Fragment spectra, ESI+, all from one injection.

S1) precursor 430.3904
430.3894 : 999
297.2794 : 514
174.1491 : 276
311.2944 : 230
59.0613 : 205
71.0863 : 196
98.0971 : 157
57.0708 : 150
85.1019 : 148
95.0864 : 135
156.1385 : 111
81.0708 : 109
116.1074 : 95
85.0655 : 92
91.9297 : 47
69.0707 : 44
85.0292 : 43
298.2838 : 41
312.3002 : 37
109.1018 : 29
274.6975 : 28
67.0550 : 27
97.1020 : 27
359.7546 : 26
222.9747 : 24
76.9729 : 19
C25H52NO4+; most likely C25H51NO4 as [M+H]+. No structure assigned. Likely class: Fatty Acyls. Confidence 0.78. Retention time: 5.0 min.
Peak formulas, by exact mass: 57.0708 = C4H9+; 67.0550 = C5H7+; 69.0707 = C5H9+; 71.0863 = C5H11+; 81.0708 = C6H9+; 85.0292 = C4H5O2+; 85.0655 = C5H9O+; 85.1019 = C6H13+; 95.0864 = C7H11+; 97.1020 = C7H13+; 98.0971 = C6H12N+; 109.1018 = C8H13+; 116.1074 = C6H14NO+; 156.1385 = C9H18NO+; 174.1491 = C9H20NO2+; 297.2794 = C19H37O2+; 311.2944 = C20H39O2+; 430.3894 = C25H52NO4+ (precursor)

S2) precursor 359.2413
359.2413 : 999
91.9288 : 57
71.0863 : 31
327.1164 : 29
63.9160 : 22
Ion formula C17H36NaO6+; adduct and structure open. This ion alone may not settle the call. Retention time: 5.0 min.

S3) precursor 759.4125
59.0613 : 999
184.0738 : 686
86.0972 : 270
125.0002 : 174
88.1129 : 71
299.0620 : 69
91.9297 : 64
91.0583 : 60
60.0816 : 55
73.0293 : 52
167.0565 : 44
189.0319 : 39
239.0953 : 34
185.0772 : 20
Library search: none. No formula scored well. Low-mass fragments fit 88.1129 C5H14N+, 86.0972 C5H12N+, 73.0293 C3H5O2+, 60.0816 C3H10N+, 59.0613 C2H7N2+. Retention time: 5.0 min.

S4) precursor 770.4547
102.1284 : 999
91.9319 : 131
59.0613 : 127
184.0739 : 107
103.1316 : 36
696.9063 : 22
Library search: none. No formula scored well. Low-mass fragments fit 102.1284 C6H16N+, 59.0613 C2H7N2+. Retention time: 5.0 min.

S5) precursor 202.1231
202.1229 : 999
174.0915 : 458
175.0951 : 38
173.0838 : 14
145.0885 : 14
[M+H]+ of C13H15NO; best candidate, uncertain: 6-ethoxy-2,4-dimethylquinoline, CCOc1ccc2nc(C)cc(C)c2c1. Likely class: Quinolines and derivatives. Confidence 0.67. Retention time: 5.1 min.
Possible structures for C13H15NO [M+H]+ (probability): 6-ethoxy-2,4-dimethylquinoline, CCOc1ccc2nc(C)cc(C)c2c1 (0.67); not listed (0.33)
Peak formulas, by exact mass: 174.0915 = C11H12NO+ loss of C2H4; 202.1229 = C13H16NO+ (precursor)

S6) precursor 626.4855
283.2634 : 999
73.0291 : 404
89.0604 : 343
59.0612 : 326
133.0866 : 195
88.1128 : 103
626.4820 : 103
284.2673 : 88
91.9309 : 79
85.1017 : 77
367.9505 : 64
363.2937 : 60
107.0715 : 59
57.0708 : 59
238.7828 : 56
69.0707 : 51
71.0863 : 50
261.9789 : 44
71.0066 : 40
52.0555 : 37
Tentatively CCCCCCCCCCCCCCCC(=O)OCCOCCOCCOCCOCCOCCOCCOCCO or a related isomer (C32H64O10, [M+NH4]+). Likely class: Fatty Acyls. Confidence 0.62. Retention time: 5.1 min.
Possible structures for C32H64O10 [M+NH4]+ (probability): CCCCCCCCCCCCCCCC(=O)OCCOCCOCCOCCOCCOCCOCCOCCO (0.62); not listed (0.38)
Peak formulas, by exact mass: 57.0708 = C4H9+; 69.0707 = C5H9+; 71.0863 = C5H11+; 73.0291 = C3H5O2+; 85.1017 = C6H13+; 89.0604 = C4H9O2+; 107.0715 = C4H11O3+; 133.0866 = C6H13O3+; 283.2634 = C18H35O2+; 626.4820 = C32H68NO10+ (precursor)

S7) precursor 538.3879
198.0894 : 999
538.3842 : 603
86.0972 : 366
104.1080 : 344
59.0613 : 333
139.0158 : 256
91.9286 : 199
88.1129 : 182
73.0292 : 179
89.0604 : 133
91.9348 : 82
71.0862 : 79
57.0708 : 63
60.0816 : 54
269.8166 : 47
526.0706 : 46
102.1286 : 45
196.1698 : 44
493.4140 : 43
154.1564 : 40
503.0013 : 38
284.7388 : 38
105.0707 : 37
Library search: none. Ranked ion formulas (unconfirmed): C27H57NO7P+ (score 0.40, explains 71%). Low-mass fragments fit 104.1080 C5H14NO+, 89.0604 C4H9O2+, 88.1129 C5H14N+, 86.0972 C5H12N+, 73.0292 C3H5O2+, 71.0862 C5H11+, 60.0816 C3H10N+, 59.0613 C2H7N2+, 57.0708 C4H9+. Retention time: 5.1 min.

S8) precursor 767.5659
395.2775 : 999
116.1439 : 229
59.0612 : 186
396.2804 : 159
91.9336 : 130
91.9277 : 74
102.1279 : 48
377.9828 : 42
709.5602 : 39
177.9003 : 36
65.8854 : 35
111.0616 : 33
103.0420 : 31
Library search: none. No formula scored well. Low-mass fragments fit 116.1439 C7H18N+, 59.0612 C2H7N2+. Retention time: 5.1 min.

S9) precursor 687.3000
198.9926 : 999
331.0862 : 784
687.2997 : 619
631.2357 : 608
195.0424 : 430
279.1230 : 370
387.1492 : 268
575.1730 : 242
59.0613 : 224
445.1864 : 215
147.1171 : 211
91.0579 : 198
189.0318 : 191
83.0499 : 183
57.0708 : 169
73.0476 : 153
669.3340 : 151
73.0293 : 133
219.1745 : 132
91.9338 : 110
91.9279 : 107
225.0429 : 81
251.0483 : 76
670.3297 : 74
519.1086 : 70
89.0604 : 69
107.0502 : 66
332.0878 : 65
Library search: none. No formula scored well. Low-mass fragments fit 89.0604 C4H9O2+, 73.0293 C3H5O2+, 59.0613 C2H7N2+, 57.0708 C4H9+. Retention time: 5.2 min.

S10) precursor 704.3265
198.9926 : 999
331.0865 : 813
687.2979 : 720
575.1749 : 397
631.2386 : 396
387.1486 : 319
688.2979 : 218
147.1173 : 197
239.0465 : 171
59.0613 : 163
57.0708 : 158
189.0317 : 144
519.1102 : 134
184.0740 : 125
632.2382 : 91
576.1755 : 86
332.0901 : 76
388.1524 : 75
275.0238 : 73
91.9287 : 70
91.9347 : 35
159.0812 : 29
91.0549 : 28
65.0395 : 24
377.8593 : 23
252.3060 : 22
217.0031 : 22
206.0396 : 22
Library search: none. Ranked ion formulas (unconfirmed): C38H44F2N5O6+ (score 0.84, explains 97%). Under C38H44F2N5O6+: fragments: 688.2979 C37H40F2N5O6+, 687.2979 C38H41F2N4O6+, 632.2382 C33H32F2N5O6+, 631.2386 C34H33F2N4O6+, 575.1749 C30H25F2N4O6+, 519.1102 C26H17F2N4O6+, 147.1173 C11H15+, 59.0613 C2H7N2+, 57.0708 C4H9+. Retention time: 5.2 min.

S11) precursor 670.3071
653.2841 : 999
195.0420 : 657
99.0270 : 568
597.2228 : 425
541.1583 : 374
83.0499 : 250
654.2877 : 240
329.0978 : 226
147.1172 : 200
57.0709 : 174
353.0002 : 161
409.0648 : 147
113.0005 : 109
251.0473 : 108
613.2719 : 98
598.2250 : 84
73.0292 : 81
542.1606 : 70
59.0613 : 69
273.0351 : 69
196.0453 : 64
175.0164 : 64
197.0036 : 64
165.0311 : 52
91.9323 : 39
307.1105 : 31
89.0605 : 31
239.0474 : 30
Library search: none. Ranked ion formulas (unconfirmed): C37H44N5O5S+ (score 0.13, explains 96%). Losses from the precursor: NH3 to 653.2841. Low-mass fragments fit 73.0292 C3H5O2+, 59.0613 C2H7N2+, 57.0709 C4H9+. Retention time: 5.2 min.

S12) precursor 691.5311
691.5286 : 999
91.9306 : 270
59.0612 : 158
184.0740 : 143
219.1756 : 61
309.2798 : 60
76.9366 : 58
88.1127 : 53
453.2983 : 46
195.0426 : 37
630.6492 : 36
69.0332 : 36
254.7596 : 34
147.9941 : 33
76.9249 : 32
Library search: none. No formula scored well. Low-mass fragments fit 88.1127 C5H14N+, 59.0612 C2H7N2+. Retention time: 5.2 min.

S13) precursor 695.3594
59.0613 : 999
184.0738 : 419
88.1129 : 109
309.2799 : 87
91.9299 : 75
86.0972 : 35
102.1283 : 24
Ion formula probably C35H57N2O8P2+. This ion alone may not settle the call. Confidence 0.69. Retention time: 5.2 min.
Peak formulas, by exact mass: 59.0613 = C2H7N2+; 88.1129 = C5H14N+; 184.0738 = C5H15NO4P+; 309.2799 = C20H37O2+

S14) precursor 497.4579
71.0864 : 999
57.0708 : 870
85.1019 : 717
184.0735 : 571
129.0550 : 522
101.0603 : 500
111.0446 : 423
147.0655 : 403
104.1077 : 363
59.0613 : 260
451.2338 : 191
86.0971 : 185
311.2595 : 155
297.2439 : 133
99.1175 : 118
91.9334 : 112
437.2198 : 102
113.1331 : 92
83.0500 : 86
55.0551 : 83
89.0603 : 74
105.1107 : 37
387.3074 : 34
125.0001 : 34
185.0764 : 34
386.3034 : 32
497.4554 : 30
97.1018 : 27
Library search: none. No formula scored well. Low-mass fragments fit 113.1331 C8H17+, 104.1077 C5H14NO+, 99.1175 C7H15+, 89.0603 C4H9O2+, 86.0971 C5H12N+, 85.1019 C6H13+, 71.0864 C5H11+, 59.0613 C2H7N2+, 57.0708 C4H9+, 55.0551 C4H7+. Retention time: 5.2 min.

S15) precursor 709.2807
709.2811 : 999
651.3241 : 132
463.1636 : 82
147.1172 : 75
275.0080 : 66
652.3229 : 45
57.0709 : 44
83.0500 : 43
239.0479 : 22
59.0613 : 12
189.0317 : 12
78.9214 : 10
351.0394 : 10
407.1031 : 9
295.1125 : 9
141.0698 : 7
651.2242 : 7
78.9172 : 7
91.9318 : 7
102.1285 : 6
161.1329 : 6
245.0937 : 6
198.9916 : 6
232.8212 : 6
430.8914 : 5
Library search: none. No formula scored well. Low-mass fragments fit 59.0613 C2H7N2+, 57.0709 C4H9+. Retention time: 5.2 min.

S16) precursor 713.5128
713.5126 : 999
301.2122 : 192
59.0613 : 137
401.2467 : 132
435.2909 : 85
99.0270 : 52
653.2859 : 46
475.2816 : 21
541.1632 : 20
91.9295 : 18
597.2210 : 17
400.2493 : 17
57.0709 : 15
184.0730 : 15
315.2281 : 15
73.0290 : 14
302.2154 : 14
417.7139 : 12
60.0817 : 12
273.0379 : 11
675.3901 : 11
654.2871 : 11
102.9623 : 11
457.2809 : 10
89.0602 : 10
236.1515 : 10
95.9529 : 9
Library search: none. No formula scored well. Low-mass fragments fit 89.0602 C4H9O2+, 73.0290 C3H5O2+, 60.0817 C3H10N+, 59.0613 C2H7N2+, 57.0709 C4H9+. Retention time: 5.2 min.

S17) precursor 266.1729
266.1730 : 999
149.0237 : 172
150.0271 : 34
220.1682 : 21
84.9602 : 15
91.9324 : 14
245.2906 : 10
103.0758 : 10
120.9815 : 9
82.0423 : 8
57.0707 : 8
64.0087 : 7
Ion formula C13H25NNaO3+; adduct and structure open. This ion alone may not settle the call. Retention time: 5.2 min.

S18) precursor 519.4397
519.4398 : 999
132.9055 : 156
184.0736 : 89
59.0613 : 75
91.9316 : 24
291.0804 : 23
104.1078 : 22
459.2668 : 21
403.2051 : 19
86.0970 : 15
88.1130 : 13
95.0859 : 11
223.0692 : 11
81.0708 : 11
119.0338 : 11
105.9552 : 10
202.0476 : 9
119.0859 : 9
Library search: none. No formula scored well. Low-mass fragments fit 119.0859 C9H11+, 104.1078 C5H14NO+, 95.0859 C7H11+, 88.1130 C5H14N+, 86.0970 C5H12N+, 81.0708 C6H9+, 59.0613 C2H7N2+. Retention time: 5.2 min.

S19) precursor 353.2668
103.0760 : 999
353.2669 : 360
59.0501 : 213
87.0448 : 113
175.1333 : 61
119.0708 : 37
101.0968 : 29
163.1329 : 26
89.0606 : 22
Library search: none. Ranked ion formulas (unconfirmed): C21H37O4+ (score 0.48, explains 100%). Low-mass fragments fit 87.0448 C4H7O2+, 59.0501 C3H7O+. Retention time: 5.2 min.

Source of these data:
Organism: Homo sapiens
MS platform: Q-Exactive
Preparation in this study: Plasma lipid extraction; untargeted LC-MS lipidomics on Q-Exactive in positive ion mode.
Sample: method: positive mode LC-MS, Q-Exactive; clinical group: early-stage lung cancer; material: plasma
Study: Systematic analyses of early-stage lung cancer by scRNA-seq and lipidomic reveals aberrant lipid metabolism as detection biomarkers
